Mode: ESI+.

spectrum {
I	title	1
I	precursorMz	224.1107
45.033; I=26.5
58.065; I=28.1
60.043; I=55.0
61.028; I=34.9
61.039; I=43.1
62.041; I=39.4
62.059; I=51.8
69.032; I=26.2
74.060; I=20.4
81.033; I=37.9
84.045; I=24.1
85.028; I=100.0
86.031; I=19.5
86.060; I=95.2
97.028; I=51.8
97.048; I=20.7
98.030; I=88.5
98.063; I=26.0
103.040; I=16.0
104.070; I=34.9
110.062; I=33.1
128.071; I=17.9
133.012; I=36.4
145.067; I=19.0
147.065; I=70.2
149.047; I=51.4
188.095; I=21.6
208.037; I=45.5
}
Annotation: Likely formula C8H17NO6 ([M+H]+, ion C8H18NO6+). Class: Organooxygen compounds. This scan alone may not settle the call. Confidence 0.92. Retention 4.6 min.
Chance of each structure for C8H17NO6 [M+H]+: 3-(2-hydroxyethylamino)-6-(hydroxymethyl)oxane-2,4,5-triol, OCCNC1C(O)OC(CO)C(O)C1O: 10%; 2-(2-hydroxyethylamino)-6-(hydroxymethyl)oxane-3,4,5-triol, OCCNC1OC(CO)C(O)C(O)C1O: 9%; O=CC(NCCO)C(O)C(O)C(O)CO (in silico): 6%; 2-aminoethyl beta-glucoside, NCCOC1OC(CO)C(O)C(O)C1O: 5%; 3-(2-aminoethoxy)-6-(hydroxymethyl)oxane-2,4,5-triol, NCCOC1C(O)OC(CO)C(O)C1O: 3%; other: 67%
Fragment ions: 45.033: C2H5O+; 58.065: C3H8N+; 60.043: C2H6NO+; 61.028: C2H5O2+; 62.059: C2H8NO+; 69.032: C4H5O+; 74.060: C3H8NO+; 81.033: C5H5O+; 84.045: C4H6NO+; 85.028: C4H5O2+; 86.060: C4H8NO+; 97.028: C5H5O2+; 103.040: C4H7O3+; 104.070: C4H10NO2+; 128.071: C6H10NO2+; 147.065: C6H11O4+

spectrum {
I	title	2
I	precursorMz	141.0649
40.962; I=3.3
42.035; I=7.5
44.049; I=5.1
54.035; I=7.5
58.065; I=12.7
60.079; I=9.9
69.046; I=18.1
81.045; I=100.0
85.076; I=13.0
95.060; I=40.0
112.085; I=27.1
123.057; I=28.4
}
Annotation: Tentatively imidazole propionate, O=C(O)CCc1c[nH]cn1 (C6H8N2O2, [M+H]+). Confidence 0.67. Retention 4.7 min.
Chance of each structure for C6H8N2O2 [M+H]+: imidazole propionate, O=C(O)CCc1c[nH]cn1: 67%; other: 33%
Fragment ions: 42.035: C2H4N+; 44.049: C2H6N+; 54.035: C3H4N+; 58.065: C3H8N+; 69.046: C3H5N2+; 81.045: C4H5N2+; 85.076: C4H9N2+; 95.060: C5H7N2+; 123.057: C6H7N2O+

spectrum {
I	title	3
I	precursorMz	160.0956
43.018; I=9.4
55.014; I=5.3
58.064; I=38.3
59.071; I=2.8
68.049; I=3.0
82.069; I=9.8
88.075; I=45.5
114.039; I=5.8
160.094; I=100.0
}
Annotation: Formula candidates: C7H14NO3+, score 0.77. Top candidate: [M+H]+ of C7H13NO3. If C7H14NO3+: fragment formulas: 88.075 C4H10NO+, 68.049 C4H6N+, 58.064 C3H8N+, 43.018 C2H3O+. Retention 4.7 min.

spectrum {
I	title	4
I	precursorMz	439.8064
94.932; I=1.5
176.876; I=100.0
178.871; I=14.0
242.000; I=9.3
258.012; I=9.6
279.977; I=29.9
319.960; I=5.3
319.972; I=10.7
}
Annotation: Likely inorganic or metal-containing ion. Confidence 0.80. Retention 4.7 min.

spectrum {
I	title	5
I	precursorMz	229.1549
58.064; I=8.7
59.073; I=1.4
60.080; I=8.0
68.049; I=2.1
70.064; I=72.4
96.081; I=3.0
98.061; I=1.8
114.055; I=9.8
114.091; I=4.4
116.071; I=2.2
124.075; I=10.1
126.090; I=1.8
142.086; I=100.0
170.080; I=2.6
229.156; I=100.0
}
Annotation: [M]+ of C11H21N2O3; a weak lead is Tmap, CC(C(=O)N1CCCC1C(=O)[O-])[N+](C)(C)C or something close to it. Confidence 0.51. Retention 4.7 min.
Chance of each structure for C11H20N2O3 [M]+: Tmap, CC(C(=O)N1CCCC1C(=O)[O-])[N+](C)(C)C: 41%; other: 59%
Fragment ions: 58.064: C3H8N+; 60.080: C3H10N+; 70.064: C4H8N+; 114.055: C5H8NO2+; 114.091: C6H12NO+; 124.075: C7H10NO+; 142.086: C7H12NO2+; 229.156: C11H21N2O3+ precursor

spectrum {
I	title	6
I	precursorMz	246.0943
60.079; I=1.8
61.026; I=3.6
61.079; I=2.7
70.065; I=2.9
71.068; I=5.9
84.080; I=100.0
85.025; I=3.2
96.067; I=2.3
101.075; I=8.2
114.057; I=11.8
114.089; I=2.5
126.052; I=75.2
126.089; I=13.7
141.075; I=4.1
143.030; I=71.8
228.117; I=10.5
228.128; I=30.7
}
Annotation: Best ion formula, uncertain: C8H17NNaO6+. Another ion of the same compound would help confirm this. Confidence 0.79. Retention 4.8 min.
Fragment ions: 84.080: C5H10N+; 126.052: C4H9NNaO2+; 143.030: C4H8NaO4+

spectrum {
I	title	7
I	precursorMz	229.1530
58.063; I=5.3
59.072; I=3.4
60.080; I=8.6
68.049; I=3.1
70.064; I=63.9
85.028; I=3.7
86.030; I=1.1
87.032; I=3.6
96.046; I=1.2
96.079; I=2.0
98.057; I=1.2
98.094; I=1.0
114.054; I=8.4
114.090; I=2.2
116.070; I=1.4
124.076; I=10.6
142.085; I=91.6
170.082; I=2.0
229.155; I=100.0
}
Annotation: [M]+ of C11H21N2O3; a weak lead is Tmap, CC(C(=O)N1CCCC1C(=O)[O-])[N+](C)(C)C or something close to it. Class: Carboxylic acids and derivatives. Confidence 0.51. Retention 4.8 min.
Chance of each structure for C11H20N2O3 [M]+: Tmap, CC(C(=O)N1CCCC1C(=O)[O-])[N+](C)(C)C: 41%; other: 59%
Fragment ions: 58.063: C3H8N+; 60.080: C3H10N+; 70.064: C4H8N+; 114.054: C5H8NO2+; 124.076: C7H10NO+; 142.085: C7H12NO2+; 229.155: C11H21N2O3+ precursor

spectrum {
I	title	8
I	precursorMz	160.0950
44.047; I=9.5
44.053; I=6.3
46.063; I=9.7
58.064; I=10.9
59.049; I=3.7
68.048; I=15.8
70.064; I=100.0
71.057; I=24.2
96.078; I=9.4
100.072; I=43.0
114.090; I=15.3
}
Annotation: Likely formula C7H13NO3 ([M+H]+, ion C7H14NO3+). Confidence 0.84. Retention 4.9 min.
Chance of each structure for C7H13NO3 [M+H]+: methyl 2-morpholin-4-ylacetate, COC(=O)CN1CCOCC1: 9%; Medicanine, O=C(O)C1CCN1CCCO: 3%; other: 88%
Fragment ions: 46.063: C2H8N+; 58.064: C3H8N+; 68.048: C4H6N+; 70.064: C4H8N+; 114.090: C6H12NO+

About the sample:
Preparation in this study: UPLC-QTOF-MS of vinegar, positive mode.
Study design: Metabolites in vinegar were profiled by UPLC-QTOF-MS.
This injection: method: positive mode UPLC-QTOF; run type: pooled QC
Title: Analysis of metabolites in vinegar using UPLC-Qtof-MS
Keywords: vinegar
